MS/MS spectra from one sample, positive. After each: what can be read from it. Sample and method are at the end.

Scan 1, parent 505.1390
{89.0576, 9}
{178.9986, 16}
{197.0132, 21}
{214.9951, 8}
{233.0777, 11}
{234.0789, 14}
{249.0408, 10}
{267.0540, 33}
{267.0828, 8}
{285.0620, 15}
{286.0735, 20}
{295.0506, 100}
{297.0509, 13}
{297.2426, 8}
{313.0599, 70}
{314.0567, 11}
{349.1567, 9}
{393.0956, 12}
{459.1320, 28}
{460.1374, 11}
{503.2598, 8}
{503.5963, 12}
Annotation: Mass differences fit CH2O2 to 459.1320. Small ions: 89.0576 C4H9O2+. Tentative formulas, best first: C30H21N2O6+ (score 0.21, explains 84%). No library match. RT 177 s.

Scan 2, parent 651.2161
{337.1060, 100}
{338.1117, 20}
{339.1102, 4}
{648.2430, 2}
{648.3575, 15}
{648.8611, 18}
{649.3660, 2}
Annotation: Best ion formula, uncertain: C36H36NaO10+. RT 181 s.

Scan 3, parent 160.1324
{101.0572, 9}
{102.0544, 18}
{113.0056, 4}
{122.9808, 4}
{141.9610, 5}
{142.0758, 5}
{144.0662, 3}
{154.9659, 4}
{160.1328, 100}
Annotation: Best ion formula, uncertain: C8H18NO2+. RT 15 s.

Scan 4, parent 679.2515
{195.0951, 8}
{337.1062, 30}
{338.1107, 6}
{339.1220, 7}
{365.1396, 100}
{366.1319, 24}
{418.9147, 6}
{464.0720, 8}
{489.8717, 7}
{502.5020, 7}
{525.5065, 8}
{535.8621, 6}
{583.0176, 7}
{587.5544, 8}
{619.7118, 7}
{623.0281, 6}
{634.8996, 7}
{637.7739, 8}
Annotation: Tentative formulas, best first: C40H39O10+ (score 0.20, explains 47%). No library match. RT 67 s.

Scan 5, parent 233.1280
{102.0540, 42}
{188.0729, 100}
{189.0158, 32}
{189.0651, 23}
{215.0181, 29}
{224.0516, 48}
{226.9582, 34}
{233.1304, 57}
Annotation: The ion is C13H17N2O2+. A better scan would help confirm this. RT 115 s.

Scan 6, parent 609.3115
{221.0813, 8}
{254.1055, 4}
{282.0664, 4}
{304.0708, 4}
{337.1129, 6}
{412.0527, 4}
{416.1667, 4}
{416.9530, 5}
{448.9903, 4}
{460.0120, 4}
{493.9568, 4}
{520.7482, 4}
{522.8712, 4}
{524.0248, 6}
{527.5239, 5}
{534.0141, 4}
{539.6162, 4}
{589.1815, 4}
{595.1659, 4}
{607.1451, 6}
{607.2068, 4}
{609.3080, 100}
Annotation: Best ion formula, uncertain: C26H50NaO14+. Another ion of the same compound would help confirm this. RT 155 s.

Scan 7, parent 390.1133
{94.0615, 3}
{113.9985, 100}
{115.0008, 5}
{115.9937, 4}
{122.0577, 3}
{134.0344, 2}
{150.0553, 2}
{166.0312, 14} "C8H8NOS+"
{166.0484, 15} "C8H8NO3+"
{184.0427, 21} "C8H10NO2S+"
{185.0463, 3}
{190.0492, 11} "C10H8NO3+"
{207.0345, 5}
{208.0428, 71} "C10H10NO2S+ (C8H10N2O3 lost)"
{209.0446, 9}
{210.0397, 3}
{282.0767, 2}
{345.0891, 2}
Annotation: The ion is C18H20N3O5S+. RT 134 s.

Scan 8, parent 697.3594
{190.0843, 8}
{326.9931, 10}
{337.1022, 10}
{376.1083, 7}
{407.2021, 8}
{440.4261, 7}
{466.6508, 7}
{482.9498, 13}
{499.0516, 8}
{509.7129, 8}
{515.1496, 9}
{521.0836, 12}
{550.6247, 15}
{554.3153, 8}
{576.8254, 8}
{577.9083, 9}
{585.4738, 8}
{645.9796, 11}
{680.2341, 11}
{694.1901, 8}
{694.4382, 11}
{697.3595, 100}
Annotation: Best ion formula, uncertain: C30H58NaO16+. Another ion of the same compound would help confirm this. RT 160 s.

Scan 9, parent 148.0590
{84.0407, 44}
{84.0771, 6}
{88.0341, 14}
{89.0046, 5}
{102.0535, 52} "C4H8NO2+ (CH2O2 lost)"
{103.0159, 4}
{105.9599, 2}
{112.0154, 2}
{119.0004, 3}
{119.0724, 2}
{128.9491, 2}
{130.0482, 61} "C5H8NO3+ (H2O lost)"
{130.0804, 4}
{131.0318, 3} "C5H7O4+ (NH3 lost)"
{131.0511, 2}
{131.9395, 2}
{133.0583, 2}
{146.1159, 2}
{148.0593, 100} "C5H10NO4+ (precursor)"
Annotation: Likely glutamic acid, NC(CCC(=O)O)C(=O)O (C5H9NO4, [M+H]+). A better scan would help confirm this. RT 14 s.
Possible structures for C5H9NO4 [M+H]+ (probability): glutamic acid, NC(CCC(=O)O)C(=O)O: 0.81; not listed: 0.19

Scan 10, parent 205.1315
{105.0318, 6}
{106.9917, 2}
{107.0855, 2} "C8H11+ (C2H7N2NaO lost)"
{126.9836, 2}
{138.0487, 1}
{164.1107, 1}
{178.1211, 25} "C9H17NNaO+ (HCN lost)"
{182.9733, 1}
{194.0498, 2}
{196.1260, 1}
{205.1320, 100} "C10H18N2NaO+ (precursor)"
Annotation: The ion is C10H18N2NaO+. A better scan would help confirm this. RT 179 s.

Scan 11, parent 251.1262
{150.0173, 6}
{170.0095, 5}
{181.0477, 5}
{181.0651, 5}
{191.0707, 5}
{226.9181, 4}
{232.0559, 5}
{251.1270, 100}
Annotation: The ion is C12H20NaO4+. Another ion of the same compound would help confirm this. RT 140 s.

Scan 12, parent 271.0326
{115.0676, 2}
{116.0267, 6} "C3H6N3S+ (C6H5NO2S lost)"
{156.0103, 100} "C6H6NO2S+ (piece *S(=O)(=O)c1ccc(N)cc1)"
{157.0118, 13}
{158.0053, 2}
{177.9712, 4}
{201.0523, 2}
{206.0526, 2}
{243.0965, 2}
{244.0326, 3}
{252.1739, 12}
{271.0322, 41} "C9H11N4O2S2+ (precursor)"
Annotation: Likely sulfamethizole, Cc1nnc(NS(=O)(=O)c2ccc(N)cc2)s1 (C9H10N4O2S2, [M+H]+). A better scan would help confirm this. RT 147 s.
Possible structures for C9H10N4O2S2 [M+H]+ (probability): sulfamethizole, Cc1nnc(NS(=O)(=O)c2ccc(N)cc2)s1: 0.76; not listed: 0.24

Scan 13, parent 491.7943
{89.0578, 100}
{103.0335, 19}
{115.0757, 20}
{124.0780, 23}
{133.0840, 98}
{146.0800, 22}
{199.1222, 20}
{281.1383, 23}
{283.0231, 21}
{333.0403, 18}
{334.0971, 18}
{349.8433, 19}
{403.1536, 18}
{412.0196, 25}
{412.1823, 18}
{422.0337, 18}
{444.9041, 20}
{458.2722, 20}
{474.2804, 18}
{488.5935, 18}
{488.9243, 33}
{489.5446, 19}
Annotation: Small ions: 146.0800 C6H12NO3+, 89.0578 C4H9O2+. Possible markers: 89.0578 (polyethylene glycol unit). No formula scored well. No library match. RT 174 s.

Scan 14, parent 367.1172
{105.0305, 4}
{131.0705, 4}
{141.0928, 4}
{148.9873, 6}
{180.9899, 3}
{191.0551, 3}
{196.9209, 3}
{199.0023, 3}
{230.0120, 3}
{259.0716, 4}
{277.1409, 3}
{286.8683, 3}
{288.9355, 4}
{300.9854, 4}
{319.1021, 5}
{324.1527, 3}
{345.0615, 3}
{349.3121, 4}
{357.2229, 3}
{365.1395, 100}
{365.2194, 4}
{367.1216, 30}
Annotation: Best ion formula, uncertain: C19H20NaO6+. Another ion of the same compound would help confirm this. Much of the strong signal is not assigned to this ion. RT 216 s.

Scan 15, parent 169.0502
{81.0229, 9}
{84.9545, 6}
{113.9728, 7}
{119.0011, 10}
{126.0311, 15}
{126.0653, 5}
{141.0553, 42} "C7H9O3+ (CO lost)"
{142.0613, 10}
{151.0987, 6}
{169.0475, 100} "C8H9O4+ (precursor)"
Annotation: [M+H]+ of C8H8O4; best candidate, uncertain: 2,6-Dimethoxyquinone, COC1=CC(=O)C=C(OC)C1=O. A better scan would help confirm this. RT 131 s.
Possible structures for C8H8O4 [M+H]+ (probability): 2,6-Dimethoxyquinone, COC1=CC(=O)C=C(OC)C1=O: 0.68; 2,5-Dimethoxy-1,4-benzoquinone, COC1=CC(=O)C(OC)=CC1=O: 0.07; 3,5-dimethoxycyclohexa-3,5-diene-1,2-dione, COC1=CC(=O)C(=O)C(OC)=C1: 0.03; 4,5-dimethoxycyclohexa-3,5-diene-1,2-dione, COC1=CC(=O)C(=O)C=C1OC: 0.03; not listed: 0.19

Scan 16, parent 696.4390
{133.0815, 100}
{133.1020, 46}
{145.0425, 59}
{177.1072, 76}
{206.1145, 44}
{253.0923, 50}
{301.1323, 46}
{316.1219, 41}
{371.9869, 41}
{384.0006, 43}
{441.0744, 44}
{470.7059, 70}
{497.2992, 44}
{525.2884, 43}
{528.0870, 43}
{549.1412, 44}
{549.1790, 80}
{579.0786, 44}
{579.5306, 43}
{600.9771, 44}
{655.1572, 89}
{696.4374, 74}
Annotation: Best ion formula, uncertain: C30H66NO16+. A better scan would help confirm this. Much of the strong signal is not assigned to this ion. RT 164 s.

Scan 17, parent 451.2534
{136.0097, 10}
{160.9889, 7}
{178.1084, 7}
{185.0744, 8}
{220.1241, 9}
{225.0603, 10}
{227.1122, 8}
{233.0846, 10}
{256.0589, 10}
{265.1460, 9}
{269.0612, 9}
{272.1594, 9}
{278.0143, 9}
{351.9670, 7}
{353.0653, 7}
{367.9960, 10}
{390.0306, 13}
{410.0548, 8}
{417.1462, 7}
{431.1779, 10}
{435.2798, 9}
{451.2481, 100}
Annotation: Best ion formula, uncertain: C20H36N4NaO6+. Another ion of the same compound would help confirm this. RT 158 s.

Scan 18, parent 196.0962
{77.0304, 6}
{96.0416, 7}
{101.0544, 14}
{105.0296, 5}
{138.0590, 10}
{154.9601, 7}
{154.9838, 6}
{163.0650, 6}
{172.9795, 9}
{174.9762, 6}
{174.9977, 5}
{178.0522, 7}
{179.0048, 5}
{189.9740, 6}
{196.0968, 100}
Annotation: Best ion formula, uncertain: C10H14NO3+. The call may need more than this one scan. RT 25 s.

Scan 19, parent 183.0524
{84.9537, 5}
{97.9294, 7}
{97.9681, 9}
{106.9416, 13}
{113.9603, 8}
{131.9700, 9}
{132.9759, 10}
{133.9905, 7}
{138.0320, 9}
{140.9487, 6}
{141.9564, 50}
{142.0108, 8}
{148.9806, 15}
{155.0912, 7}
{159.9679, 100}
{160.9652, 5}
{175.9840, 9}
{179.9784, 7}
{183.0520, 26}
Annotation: Likely inorganic or metal-containing ion. RT 30 s.

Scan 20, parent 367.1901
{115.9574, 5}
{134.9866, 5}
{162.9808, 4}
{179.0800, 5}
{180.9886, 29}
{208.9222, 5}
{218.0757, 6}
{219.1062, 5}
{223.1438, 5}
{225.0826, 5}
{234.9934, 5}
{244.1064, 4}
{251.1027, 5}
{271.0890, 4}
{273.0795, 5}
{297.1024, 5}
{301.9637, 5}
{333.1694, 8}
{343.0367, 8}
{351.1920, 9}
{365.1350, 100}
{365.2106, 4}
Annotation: Best ion formula, uncertain: C16H32O7P+. A better scan would help confirm this. Much of the strong signal is not assigned to this ion. RT 240 s.

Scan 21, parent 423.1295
{123.0557, 5}
{127.0422, 9}
{139.0365, 61}
{151.0395, 5} "C8H7O3+"
{165.0549, 17} "C9H9O3+"
{170.0495, 5}
{207.0660, 4}
{217.0748, 4}
{223.0558, 4}
{231.0467, 4}
{241.1335, 6}
{247.0919, 8}
{284.9115, 5}
{291.0473, 6} "C14H11O7+ (C6H12O3 lost)"
{291.0869, 100} "C15H15O6+ (C5H8O4 lost)"
{302.0904, 4}
{311.1248, 5} "C19H19O4+ (CH4O6 lost)"
{333.9395, 5}
{335.3766, 5}
{337.0056, 5}
{365.1273, 6}
{388.0943, 5}
Annotation: Tentatively Oc1ccc(C2Oc3cc(OC4OCC(O)C(O)C4O)cc(O)c3CC2O)cc1O or a related isomer (C20H22O10, [M+H]+). RT 125 s.
Possible structures for C20H22O10 [M+H]+ (probability): Oc1ccc(C2Oc3cc(OC4OCC(O)C(O)C4O)cc(O)c3CC2O)cc1O: 0.23; OCC1OC(Oc2cc(O)c3c(c2)OC(c2ccc(O)c(O)c2)C(O)C3)C(O)C1O: 0.17; not listed: 0.60

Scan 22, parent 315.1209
{105.0316, 15} "C7H5O+ benzoyl"
{149.0268, 3}
{149.0601, 100} "C9H9O2+ (piece *CCOC(=O)c1ccccc1)"
{150.0616, 18}
{151.0666, 3}
{175.1139, 3}
{179.0081, 4}
{180.1041, 3}
{204.9690, 4}
{207.0987, 4} "C12H15O3+ (C6H4O2 lost)"
{243.1073, 3}
{253.0374, 3}
{259.0879, 2}
{264.9958, 5}
{271.1211, 3}
{273.1217, 3}
{279.1947, 3}
{307.1466, 4}
{309.8856, 4}
Annotation: Likely Diethylene glycol dibenzoate, O=C(OCCOCCOC(=O)c1ccccc1)c1ccccc1 (C18H18O5, [M+H]+). A better scan would help confirm this. RT 224 s.
Possible structures for C18H18O5 [M+H]+ (probability): Diethylene glycol dibenzoate, O=C(OCCOCCOC(=O)c1ccccc1)c1ccccc1: 0.90; not listed: 0.10

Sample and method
Organism: Homo sapiens
Acquired on: maXis
Study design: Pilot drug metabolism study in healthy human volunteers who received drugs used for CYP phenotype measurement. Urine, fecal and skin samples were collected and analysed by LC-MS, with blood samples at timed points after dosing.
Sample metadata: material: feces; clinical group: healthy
Dataset: DrugMetabolism
